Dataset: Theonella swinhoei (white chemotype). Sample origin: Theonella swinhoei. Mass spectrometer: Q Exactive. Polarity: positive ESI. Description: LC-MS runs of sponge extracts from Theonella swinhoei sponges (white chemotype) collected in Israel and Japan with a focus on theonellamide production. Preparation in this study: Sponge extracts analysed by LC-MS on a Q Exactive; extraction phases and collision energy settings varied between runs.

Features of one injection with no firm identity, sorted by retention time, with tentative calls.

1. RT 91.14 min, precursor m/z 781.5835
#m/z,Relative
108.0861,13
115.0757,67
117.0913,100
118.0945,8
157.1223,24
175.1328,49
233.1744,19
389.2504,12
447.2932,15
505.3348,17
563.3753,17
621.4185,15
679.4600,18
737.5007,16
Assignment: Low-mass fragments fit 117.0913 C6H13O2+, 115.0757 C6H11O2+. No confident formula. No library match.

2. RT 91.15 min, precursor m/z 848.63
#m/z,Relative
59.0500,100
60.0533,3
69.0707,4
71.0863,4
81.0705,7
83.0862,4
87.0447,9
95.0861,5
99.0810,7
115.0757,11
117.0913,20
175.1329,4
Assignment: Low-mass fragments fit 117.0913 C6H13O2+, 115.0757 C6H11O2+, 99.0810 C6H11O+, 95.0861 C7H11+, 87.0447 C4H7O2+, 81.0705 C6H9+, 59.0500 C3H7O+. No confident formula. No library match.

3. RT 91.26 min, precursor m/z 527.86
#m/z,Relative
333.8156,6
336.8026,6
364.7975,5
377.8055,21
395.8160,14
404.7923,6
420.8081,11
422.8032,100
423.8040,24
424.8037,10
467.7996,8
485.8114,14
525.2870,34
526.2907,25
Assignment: Likely inorganic or metal-containing ion. Confidence 0.80.

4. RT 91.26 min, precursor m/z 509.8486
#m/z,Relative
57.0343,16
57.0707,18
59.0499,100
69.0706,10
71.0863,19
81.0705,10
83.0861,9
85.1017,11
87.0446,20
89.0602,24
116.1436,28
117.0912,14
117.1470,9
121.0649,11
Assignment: Low-mass fragments fit 121.0649 C8H9O+, 117.0912 C6H13O2+, 116.1436 C7H18N+, 89.0602 C4H9O2+, 87.0446 C4H7O2+, 85.1017 C6H13+, 83.0861 C6H11+, 81.0705 C6H9+, 71.0863 C5H11+, 69.0706 C5H9+, 59.0499 C3H7O+, 57.0707 C4H9+, 57.0343 C3H5O+. Possible markers: 89.0602 (polyethylene glycol unit). No confident formula. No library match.

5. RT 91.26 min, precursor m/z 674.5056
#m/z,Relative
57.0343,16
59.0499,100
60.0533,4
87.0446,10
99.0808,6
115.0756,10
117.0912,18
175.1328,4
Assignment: Low-mass fragments fit 117.0912 C6H13O2+, 115.0756 C6H11O2+, 99.0808 C6H11O+, 87.0446 C4H7O2+, 59.0499 C3H7O+, 57.0343 C3H5O+. No confident formula. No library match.

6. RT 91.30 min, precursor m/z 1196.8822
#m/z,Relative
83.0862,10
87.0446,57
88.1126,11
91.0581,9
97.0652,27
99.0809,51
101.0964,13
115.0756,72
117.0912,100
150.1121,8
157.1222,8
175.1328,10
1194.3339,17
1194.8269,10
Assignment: Low-mass fragments fit 117.0912 C6H13O2+, 115.0756 C6H11O2+, 101.0964 C6H13O+, 99.0809 C6H11O+, 97.0652 C6H9O+, 88.1126 C5H14N+, 87.0446 C4H7O2+, 83.0862 C6H11+. No confident formula. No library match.

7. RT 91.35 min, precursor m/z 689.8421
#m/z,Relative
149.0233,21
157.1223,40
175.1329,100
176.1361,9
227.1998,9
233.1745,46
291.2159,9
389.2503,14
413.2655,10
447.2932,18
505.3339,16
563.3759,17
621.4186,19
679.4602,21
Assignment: No confident formula. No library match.

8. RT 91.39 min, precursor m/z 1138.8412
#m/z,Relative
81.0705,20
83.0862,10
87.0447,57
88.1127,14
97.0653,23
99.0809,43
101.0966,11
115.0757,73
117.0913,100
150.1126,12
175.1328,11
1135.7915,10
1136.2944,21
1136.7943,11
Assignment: Low-mass fragments fit 150.1126 C6H16NO3+, 117.0913 C6H13O2+, 115.0757 C6H11O2+, 101.0966 C6H13O+, 99.0809 C6H11O+, 97.0653 C6H9O+, 88.1127 C5H14N+, 87.0447 C4H7O2+, 83.0862 C6H11+, 81.0705 C6H9+. No confident formula. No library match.
